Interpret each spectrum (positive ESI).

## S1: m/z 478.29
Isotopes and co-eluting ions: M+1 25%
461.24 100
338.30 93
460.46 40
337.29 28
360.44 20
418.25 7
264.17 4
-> Tentative composition C23H45NO7P+. The call may need more than this one scan. Observed at 81.2 min. Collision energy 35.

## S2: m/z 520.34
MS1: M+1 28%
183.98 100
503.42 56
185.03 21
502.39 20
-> Tentative composition C26H51NO7P+. The call may need more than this one scan. Observed at 81.3 min. Collision energy 35.

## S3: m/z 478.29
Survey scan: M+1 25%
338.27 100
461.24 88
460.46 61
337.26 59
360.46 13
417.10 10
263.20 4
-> Tentative composition C23H45NO7P+. The call may need more than this one scan. Observed at 81.3 min. Collision energy 35.

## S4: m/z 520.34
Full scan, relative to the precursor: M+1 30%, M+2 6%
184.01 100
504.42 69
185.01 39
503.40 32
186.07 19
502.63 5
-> Tentative composition C26H51NO7P+. The call may need more than this one scan. Observed at 81.4 min. Collision energy 35.

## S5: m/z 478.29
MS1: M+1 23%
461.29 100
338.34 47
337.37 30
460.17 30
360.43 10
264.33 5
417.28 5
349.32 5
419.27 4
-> Tentative composition C23H45NO7P+. The call may need more than this one scan. Estimated probability 0.75. Observed at 81.4 min. Collision energy 35.

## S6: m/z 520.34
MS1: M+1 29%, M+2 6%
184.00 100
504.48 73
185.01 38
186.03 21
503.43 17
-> Tentative composition C26H51NO7P+. The call may need more than this one scan. Observed at 81.4 min. Collision energy 35.

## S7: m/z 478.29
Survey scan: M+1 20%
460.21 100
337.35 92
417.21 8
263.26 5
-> Tentative composition C23H45NO7P+. The call may need more than this one scan. Observed at 81.5 min. Collision energy 35.

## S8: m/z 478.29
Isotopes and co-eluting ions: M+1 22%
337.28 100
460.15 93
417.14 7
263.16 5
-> Tentative composition C23H45NO7P+. The call may need more than this one scan. Estimated probability 0.77. Observed at 81.6 min. Collision energy 35.

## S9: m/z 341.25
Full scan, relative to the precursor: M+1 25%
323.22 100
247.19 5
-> Tentative composition C23H33O2+. The call may need more than this one scan. Observed at 81.6 min. Collision energy 35.

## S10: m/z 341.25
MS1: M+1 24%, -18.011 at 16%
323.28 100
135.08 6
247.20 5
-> Tentative composition C23H33O2+. The call may need more than this one scan. Observed at 81.7 min. Collision energy 35.

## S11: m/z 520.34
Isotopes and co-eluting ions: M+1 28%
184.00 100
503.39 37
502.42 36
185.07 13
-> Tentative composition C26H51NO7P+. The call may need more than this one scan. Estimated probability 0.79. Observed at 81.8 min. Collision energy 35.

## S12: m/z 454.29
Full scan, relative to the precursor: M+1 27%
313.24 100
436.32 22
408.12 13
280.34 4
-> Tentative composition C21H45NO7P+. The call may need more than this one scan. Estimated probability 0.72. Observed at 81.8 min. Collision energy 35.

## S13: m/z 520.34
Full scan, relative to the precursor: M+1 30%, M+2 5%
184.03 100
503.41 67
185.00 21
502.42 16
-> Tentative composition C26H51NO7P+. The call may need more than this one scan. Observed at 81.9 min. Collision energy 35.

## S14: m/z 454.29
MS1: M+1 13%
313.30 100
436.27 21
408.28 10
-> Tentatively the lipid LPE 16:0 (C21H44NO7P, [M+H]+). The call may need more than this one scan. Estimated probability 0.56. Observed at 81.9 min. Collision energy 35.

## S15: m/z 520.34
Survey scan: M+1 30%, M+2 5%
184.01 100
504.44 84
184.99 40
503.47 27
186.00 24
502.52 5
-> Tentative composition C26H51NO7P+. The call may need more than this one scan. Observed at 81.9 min. Collision energy 35.

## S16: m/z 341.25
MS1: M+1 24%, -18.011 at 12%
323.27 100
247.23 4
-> Tentative composition C23H33O2+. The call may need more than this one scan. Observed at 82.1 min. Collision energy 35.

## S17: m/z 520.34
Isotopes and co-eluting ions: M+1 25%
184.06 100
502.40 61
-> Tentative composition C26H51NO7P+. The call may need more than this one scan. Estimated probability 0.79. Observed at 82.2 min. Collision energy 35.

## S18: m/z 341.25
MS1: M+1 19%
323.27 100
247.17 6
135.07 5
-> Tentative composition C23H33O2+. The call may need more than this one scan. Observed at 82.3 min. Collision energy 35.

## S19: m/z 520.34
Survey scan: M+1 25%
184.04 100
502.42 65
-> Tentative composition C26H51NO7P+. The call may need more than this one scan. Estimated probability 0.72. Observed at 82.3 min. Collision energy 35.

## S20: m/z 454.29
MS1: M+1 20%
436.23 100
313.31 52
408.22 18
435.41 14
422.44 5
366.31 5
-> Tentative composition C21H45NO7P+. The call may need more than this one scan. Observed at 82.4 min. Collision energy 35.

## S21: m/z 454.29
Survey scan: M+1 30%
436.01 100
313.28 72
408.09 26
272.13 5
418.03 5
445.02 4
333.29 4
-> Tentative composition C21H45NO7P+. The call may need more than this one scan. Observed at 82.5 min. Collision energy 35.

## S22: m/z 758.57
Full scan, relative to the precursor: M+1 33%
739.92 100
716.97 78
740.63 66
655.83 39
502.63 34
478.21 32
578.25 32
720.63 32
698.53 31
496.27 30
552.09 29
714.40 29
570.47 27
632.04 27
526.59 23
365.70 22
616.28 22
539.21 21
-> Tentative composition C42H81NO8P+. The call may need more than this one scan. Observed at 82.5 min. Collision energy 35.

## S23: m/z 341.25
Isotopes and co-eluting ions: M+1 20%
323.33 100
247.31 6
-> Tentative composition C23H33O2+. The call may need more than this one scan. Observed at 82.6 min. Collision energy 35.

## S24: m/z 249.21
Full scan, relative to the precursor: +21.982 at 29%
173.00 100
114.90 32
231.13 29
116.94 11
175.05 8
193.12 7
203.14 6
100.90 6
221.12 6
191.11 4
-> Tentative composition C13H29O4+. The call may need more than this one scan. Observed at 82.7 min. Collision energy 35.

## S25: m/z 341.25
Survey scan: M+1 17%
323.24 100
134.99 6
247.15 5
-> Tentative composition C23H33O2+. The call may need more than this one scan. Observed at 82.7 min. Collision energy 35.

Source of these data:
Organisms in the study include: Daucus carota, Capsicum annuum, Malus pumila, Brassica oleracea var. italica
Acquired on: LTQ-FT (Thermo Fisher Scientific)
This injection: isolate: KDRI2022_SE62_KP010; tissue: peeled fruit; organism: Citrus unshiu
Dataset: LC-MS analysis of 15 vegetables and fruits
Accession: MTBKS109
